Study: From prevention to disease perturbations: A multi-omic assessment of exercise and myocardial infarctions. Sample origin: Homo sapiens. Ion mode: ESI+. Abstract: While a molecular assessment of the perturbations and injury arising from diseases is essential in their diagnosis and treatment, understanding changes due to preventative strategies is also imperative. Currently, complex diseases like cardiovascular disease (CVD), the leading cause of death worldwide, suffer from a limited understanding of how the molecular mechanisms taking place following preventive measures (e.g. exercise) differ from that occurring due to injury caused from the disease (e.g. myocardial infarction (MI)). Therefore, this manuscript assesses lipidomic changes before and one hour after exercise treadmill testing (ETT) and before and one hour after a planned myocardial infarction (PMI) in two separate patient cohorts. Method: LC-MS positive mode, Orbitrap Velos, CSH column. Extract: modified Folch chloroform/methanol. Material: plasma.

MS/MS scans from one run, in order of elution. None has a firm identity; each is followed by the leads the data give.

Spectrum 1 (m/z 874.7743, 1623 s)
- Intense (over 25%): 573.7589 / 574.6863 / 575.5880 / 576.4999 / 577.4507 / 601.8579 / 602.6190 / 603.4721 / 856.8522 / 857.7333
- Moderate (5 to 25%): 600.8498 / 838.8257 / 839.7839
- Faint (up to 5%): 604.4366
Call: Tentative composition C55H102NO6+. What was isolated is the M+2 isotope of that ion.

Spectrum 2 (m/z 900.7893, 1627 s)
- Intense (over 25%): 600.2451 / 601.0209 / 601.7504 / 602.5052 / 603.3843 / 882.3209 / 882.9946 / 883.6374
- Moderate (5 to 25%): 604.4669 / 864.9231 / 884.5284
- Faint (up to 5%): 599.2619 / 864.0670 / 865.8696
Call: Tentative composition C57H104NO6+. What was isolated is the M+2 isotope of that ion.

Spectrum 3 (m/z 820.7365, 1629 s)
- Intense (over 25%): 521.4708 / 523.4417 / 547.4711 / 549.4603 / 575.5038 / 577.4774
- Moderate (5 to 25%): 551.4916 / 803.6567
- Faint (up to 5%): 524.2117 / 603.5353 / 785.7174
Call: Composition C51H98NO6+; not identified further. Some main peaks are unassigned, so the spectrum may be mixed.

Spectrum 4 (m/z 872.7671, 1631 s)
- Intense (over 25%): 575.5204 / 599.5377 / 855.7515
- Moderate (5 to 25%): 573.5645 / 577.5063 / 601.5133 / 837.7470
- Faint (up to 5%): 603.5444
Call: Tentative composition C55H102NO6+.

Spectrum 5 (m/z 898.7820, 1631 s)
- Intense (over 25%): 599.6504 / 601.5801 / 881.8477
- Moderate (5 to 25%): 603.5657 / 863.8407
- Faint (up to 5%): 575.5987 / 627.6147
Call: Tentative composition C57H104NO6+. A better scan would help confirm this.

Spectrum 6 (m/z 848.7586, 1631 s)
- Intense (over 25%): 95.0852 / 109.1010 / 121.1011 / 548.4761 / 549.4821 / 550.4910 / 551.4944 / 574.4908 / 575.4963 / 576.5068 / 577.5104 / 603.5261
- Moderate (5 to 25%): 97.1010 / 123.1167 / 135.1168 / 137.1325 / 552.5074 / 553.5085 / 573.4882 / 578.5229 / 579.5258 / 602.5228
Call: Tentative composition C53H100NO6+. What was isolated is the M+2 isotope of that ion.

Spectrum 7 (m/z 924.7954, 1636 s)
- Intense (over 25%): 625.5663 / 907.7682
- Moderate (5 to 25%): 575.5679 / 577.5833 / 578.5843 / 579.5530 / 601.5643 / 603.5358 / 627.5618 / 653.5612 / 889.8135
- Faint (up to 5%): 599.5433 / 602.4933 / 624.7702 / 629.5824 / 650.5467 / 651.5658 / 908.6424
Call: Tentative composition C59H106NO6+. A better scan would help confirm this.

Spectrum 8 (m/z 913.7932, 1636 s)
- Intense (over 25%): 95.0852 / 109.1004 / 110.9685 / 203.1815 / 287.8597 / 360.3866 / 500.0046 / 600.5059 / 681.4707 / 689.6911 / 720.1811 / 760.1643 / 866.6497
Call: Composition C57H105N2O6+; not identified further. Another ion of the same compound would help confirm this.

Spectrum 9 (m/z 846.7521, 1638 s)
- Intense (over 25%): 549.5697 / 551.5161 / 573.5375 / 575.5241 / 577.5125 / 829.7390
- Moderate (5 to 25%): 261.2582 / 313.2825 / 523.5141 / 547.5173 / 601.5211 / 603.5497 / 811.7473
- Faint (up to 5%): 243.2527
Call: Tentative composition C53H100NO6+.

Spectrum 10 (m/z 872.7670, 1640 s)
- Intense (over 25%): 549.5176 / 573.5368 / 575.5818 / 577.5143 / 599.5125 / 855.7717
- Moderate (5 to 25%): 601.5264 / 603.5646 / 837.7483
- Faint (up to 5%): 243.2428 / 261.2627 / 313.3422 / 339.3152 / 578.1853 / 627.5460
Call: Composition C55H102NO6+; not identified further.

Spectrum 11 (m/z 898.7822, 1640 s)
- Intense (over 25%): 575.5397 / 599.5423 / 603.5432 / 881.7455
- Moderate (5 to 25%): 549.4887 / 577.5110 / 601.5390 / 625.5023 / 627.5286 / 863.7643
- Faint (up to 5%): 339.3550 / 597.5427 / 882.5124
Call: Tentative composition C57H104NO6+.

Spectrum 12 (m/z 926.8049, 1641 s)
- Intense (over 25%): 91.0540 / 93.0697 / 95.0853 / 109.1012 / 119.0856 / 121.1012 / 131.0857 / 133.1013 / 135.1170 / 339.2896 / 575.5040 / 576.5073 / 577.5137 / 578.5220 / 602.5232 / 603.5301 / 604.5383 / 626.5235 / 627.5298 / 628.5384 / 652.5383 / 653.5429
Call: Tentative composition C59H106NO6+.

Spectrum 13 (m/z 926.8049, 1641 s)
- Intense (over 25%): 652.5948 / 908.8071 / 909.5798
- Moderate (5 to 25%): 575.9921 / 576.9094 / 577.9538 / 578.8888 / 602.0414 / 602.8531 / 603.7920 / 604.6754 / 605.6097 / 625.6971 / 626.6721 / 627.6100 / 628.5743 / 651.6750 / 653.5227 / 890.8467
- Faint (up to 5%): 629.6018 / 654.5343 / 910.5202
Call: Tentative composition C59H106NO6+. What was isolated is the M+2 isotope of that ion.

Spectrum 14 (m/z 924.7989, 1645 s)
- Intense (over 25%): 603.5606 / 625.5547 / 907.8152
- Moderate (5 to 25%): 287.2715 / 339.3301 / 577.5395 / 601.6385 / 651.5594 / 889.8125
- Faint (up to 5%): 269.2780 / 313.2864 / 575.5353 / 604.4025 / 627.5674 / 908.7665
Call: Tentative composition C59H106NO6+.

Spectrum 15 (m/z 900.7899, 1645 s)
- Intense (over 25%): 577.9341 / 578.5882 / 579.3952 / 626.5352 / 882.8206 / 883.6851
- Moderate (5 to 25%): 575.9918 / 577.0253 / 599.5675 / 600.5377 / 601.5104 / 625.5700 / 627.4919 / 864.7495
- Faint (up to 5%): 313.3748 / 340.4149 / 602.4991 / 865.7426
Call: Tentative composition C57H104NO6+. What was isolated is the M+2 isotope of that ion.
